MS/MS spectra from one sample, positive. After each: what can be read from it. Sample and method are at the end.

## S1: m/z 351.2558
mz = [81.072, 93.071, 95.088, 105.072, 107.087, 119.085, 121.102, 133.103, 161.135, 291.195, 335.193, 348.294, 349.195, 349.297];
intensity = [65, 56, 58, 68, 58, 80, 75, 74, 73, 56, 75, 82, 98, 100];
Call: Fragments with one fitting formula: 121.102 C9H13+, 107.087 C8H11+, 93.071 C7H9+, 81.072 C6H9+. No confident formula. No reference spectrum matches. Retention 5.5 min.

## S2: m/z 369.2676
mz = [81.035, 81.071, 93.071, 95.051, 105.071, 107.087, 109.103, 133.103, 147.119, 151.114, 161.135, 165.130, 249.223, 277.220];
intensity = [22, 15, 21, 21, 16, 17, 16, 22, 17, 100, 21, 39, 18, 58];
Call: Composition C21H37O5+; not identified further. (p = 1.00). Retention 6.4 min.
Peak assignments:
  249.223 C17H29O+
  165.130 C11H17O+
  133.103 C10H13+
  109.103 C8H13+
  107.087 C8H11+
  105.071 C8H9+
  95.051 C6H7O+
  93.071 C7H9+
  81.071 C6H9+
  81.035 C5H5O+

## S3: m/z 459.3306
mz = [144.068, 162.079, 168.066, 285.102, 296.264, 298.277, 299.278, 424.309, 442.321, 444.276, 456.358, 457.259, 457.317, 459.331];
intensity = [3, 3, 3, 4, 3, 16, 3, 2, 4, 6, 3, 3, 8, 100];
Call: No confident formula. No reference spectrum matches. Retention 5.6 min.

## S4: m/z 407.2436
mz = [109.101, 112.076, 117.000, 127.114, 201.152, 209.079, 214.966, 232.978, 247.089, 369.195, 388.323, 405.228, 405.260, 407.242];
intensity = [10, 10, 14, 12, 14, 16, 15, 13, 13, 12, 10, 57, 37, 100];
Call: Ion formula probably C23H35O6+. A better scan would help confirm this. Retention 5.9 min.

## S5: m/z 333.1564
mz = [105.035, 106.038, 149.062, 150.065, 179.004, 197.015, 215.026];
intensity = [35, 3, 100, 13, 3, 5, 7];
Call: Tentative formulas, best first: C14H26N2O5P+ (score 0.11, explains 80%). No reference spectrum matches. Retention 6.0 min.

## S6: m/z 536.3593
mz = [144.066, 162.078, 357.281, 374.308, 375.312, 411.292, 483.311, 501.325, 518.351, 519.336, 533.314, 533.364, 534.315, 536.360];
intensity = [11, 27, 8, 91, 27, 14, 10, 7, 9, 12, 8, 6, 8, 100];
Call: Ion formula probably C30H50NO7+. (p = 0.53). Retention 5.3 min.
Peak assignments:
  536.360 precursor
  519.336 C30H47O7+
  518.351 C30H48NO6+
  501.325 C30H45O6+
  483.311 C30H43O5+
  411.292 C27H39O3+
  374.308 C24H40NO2+
  357.281 C24H37O2+
  162.078 C6H12NO4+
  144.066 C6H10NO3+
Structure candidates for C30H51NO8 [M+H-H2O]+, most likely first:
  CC(CCC(=O)O)C1CCC2C3C(O)CC4CC(NC(C=O)C(O)C(O)C(O)CO)CCC4(C)C3CCC12C 0.21
  something else 0.79

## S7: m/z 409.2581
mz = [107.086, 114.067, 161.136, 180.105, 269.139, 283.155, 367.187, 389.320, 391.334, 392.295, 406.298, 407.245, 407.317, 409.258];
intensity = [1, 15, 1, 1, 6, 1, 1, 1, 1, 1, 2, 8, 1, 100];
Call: Tentative formulas, best first: C23H37O6+ (score 0.28, explains 53%). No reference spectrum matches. Retention 5.4 min.

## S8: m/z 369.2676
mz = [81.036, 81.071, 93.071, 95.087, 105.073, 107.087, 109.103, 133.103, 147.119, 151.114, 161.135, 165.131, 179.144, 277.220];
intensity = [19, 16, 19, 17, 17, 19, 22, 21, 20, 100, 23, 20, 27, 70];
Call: A weak lead: MG 18:3;O, C21H36O5, [M+H]+. A better scan would help confirm this. (p = 0.67). Retention 6.3 min.
Peak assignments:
  179.144 C12H19O+
  151.114 C10H15O+
  133.103 C10H13+
  109.103 C8H13+
  107.087 C8H11+
  95.087 C7H11+
  93.071 C7H9+
  81.071 C6H9+

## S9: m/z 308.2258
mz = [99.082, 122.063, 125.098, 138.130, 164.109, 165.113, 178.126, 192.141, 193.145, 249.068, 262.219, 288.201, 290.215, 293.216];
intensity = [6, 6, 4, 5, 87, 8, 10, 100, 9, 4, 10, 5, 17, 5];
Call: Ion formula probably C18H30NO3+. A better scan would help confirm this. Much of the strong signal is not assigned to this ion. Retention 6.3 min.

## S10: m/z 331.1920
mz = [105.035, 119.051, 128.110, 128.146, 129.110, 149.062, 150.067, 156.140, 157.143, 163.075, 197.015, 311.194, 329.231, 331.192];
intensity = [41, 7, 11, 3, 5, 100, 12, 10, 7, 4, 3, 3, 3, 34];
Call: Ion formula probably C20H27O4+. A better scan would help confirm this. (p = 0.79). Retention 6.4 min.
Peak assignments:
  331.192 precursor
  163.075 C10H11O2+
  149.062 C9H9O2+
  105.035 C7H5O+

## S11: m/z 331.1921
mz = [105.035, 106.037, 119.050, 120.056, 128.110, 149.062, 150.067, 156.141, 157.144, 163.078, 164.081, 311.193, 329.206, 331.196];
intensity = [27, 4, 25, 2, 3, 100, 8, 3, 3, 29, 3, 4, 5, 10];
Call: Ion formula probably C20H27O4+. A better scan would help confirm this. Much of the strong signal is not assigned to this ion. Retention 6.4 min.

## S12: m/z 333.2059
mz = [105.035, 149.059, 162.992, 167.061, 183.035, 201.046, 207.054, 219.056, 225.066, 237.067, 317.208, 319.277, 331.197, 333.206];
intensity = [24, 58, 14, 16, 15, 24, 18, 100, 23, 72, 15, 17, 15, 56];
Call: Probably not a sample metabolite as such: calcium adduct ion, CaC14H33N2O4+. (p = 0.67). Retention 5.4 min.

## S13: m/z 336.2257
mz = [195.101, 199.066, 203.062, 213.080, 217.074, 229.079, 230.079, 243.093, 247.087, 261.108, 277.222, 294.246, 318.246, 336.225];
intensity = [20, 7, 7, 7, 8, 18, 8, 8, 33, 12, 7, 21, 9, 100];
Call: No confident formula. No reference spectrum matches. Retention 5.8 min.

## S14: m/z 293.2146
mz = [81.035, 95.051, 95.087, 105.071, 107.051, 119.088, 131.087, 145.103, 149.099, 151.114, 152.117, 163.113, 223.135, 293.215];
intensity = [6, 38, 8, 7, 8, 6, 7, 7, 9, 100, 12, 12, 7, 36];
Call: Composition C18H29O3+; not identified further. A better scan would help confirm this. Much of the strong signal is not assigned to this ion. Retention 6.2 min.

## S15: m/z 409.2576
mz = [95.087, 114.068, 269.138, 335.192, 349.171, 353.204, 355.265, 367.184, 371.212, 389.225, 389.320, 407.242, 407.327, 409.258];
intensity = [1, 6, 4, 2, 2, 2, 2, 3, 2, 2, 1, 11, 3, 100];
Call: Fragments with one fitting formula: 95.087 C7H11+. No confident formula. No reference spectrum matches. Retention 5.4 min.

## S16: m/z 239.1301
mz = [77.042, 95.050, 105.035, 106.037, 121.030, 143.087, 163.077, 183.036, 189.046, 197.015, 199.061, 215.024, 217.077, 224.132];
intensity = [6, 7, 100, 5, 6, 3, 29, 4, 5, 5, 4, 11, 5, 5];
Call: Likely formula C13H18O4 ([M+H]+, ion C13H19O4+). A better scan would help confirm this. (p = 0.92). Retention 5.8 min.
Peak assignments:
  163.077 C10H11O2+
  121.030 C7H5O2+
  105.035 C7H5O+
  95.050 C6H7O+
Structure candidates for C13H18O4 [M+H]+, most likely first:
  1-(2-hydroxypropoxy)propan-2-yl benzoate, CC(O)COCC(C)OC(=O)c1ccccc1 0.11
  3-(3-hydroxypropoxy)propyl benzoate, O=C(OCCCOCCCO)c1ccccc1 0.08
  2-(2-hydroxypropoxy)propyl benzoate, CC(O)COC(C)COC(=O)c1ccccc1 0.07
  1-(1-hydroxypropan-2-yloxy)propan-2-yl benzoate, CC(CO)OCC(C)OC(=O)c1ccccc1 0.05
  2-(1-hydroxypropan-2-yloxy)propyl benzoate, CC(CO)OC(C)COC(=O)c1ccccc1 0.04
  something else 0.65

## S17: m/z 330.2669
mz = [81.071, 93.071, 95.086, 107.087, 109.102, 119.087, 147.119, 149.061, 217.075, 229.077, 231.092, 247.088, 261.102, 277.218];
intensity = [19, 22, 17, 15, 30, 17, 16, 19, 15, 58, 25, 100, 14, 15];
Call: Composition C18H36NO4+; not identified further. A better scan would help confirm this. Much of the strong signal is not assigned to this ion. Retention 5.8 min.

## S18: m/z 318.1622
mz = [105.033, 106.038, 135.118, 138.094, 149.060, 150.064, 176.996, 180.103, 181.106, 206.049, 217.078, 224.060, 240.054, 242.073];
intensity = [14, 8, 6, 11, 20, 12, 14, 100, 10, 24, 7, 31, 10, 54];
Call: Fragments with one fitting formula: 135.118 C10H15+. No confident formula. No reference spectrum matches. Retention 5.4 min.

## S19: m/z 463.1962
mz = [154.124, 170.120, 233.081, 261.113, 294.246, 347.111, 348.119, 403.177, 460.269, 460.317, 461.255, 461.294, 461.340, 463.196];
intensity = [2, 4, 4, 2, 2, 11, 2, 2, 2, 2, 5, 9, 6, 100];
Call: Ion formula probably C22H32NaO9+. A better scan would help confirm this. Retention 5.3 min.

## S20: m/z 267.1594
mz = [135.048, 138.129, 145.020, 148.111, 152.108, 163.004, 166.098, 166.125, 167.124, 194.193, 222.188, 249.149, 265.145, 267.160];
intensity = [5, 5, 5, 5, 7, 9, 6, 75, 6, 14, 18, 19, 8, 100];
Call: Ion formula probably C13H24NaO4+. A better scan would help confirm this. Retention 5.9 min.

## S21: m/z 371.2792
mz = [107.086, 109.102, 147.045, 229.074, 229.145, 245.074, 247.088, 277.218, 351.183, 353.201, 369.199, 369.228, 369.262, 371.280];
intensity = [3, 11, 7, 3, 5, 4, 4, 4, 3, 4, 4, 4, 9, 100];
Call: Fragments with one fitting formula: 109.102 C8H13+. No confident formula. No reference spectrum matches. Retention 5.6 min.

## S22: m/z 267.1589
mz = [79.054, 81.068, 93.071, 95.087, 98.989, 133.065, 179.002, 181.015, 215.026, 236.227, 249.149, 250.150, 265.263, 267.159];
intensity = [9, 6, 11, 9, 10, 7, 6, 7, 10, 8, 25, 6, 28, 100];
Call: Likely formula C15H22O4 ([M+H]+, ion C15H23O4+). Retention 5.5 min.

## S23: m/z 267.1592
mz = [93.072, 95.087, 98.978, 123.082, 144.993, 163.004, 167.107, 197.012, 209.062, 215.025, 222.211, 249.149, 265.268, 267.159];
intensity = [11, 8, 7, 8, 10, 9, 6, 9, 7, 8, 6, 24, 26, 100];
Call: Ion formula probably C15H23O4+. Retention 5.5 min.

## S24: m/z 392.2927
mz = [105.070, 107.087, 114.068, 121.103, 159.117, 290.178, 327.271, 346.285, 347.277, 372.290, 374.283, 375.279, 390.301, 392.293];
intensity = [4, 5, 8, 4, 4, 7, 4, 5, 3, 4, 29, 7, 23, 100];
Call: Losses from the precursor: H2O to 374.283, CH2O2 to 346.285. Fragments with one fitting formula: 121.103 C9H13+, 107.087 C8H11+. No confident formula. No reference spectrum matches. Retention 5.3 min.

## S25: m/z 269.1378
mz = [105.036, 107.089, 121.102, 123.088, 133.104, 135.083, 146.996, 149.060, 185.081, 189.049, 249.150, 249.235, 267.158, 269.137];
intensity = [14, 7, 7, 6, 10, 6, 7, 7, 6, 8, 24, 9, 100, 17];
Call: Ion formula probably C14H21O5+. A better scan would help confirm this. Much of the strong signal is not assigned to this ion. Retention 5.4 min.

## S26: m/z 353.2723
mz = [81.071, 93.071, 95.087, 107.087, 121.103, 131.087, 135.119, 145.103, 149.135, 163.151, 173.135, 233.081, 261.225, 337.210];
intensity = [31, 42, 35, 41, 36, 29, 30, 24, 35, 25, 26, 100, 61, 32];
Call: Ion formula probably C21H37O4+. A better scan would help confirm this. Much of the strong signal is not assigned to this ion. Retention 6.2 min.

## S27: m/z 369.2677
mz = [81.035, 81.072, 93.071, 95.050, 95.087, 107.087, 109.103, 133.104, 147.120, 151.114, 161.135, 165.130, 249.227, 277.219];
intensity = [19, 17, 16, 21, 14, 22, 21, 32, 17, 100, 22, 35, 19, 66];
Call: Composition C21H37O5+; not identified further. Retention 6.4 min.

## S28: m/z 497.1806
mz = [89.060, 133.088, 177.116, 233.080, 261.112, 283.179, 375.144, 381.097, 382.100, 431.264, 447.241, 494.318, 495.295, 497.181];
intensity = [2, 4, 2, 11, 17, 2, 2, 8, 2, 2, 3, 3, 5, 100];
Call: Likely formula C25H30O9 ([M+Na]+, ion C25H30NaO9+). A better scan would help confirm this. (p = 0.86). Retention 5.6 min.
Peak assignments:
  497.181 precursor
  381.097 C19H18NaO7+
  89.060 C4H9O2+

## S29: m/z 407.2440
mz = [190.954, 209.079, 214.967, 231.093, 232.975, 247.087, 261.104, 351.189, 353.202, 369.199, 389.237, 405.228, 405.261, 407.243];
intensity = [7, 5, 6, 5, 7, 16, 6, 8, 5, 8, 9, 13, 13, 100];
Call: Ion formula probably C23H35O6+. A better scan would help confirm this. Retention 5.9 min.

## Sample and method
Sample origin: Homo sapiens
Acquired on: impact
Sample metadata: material: Urine; method: C18 RP-UHPLC, positive mode, Bruker Maxis Impact
Project: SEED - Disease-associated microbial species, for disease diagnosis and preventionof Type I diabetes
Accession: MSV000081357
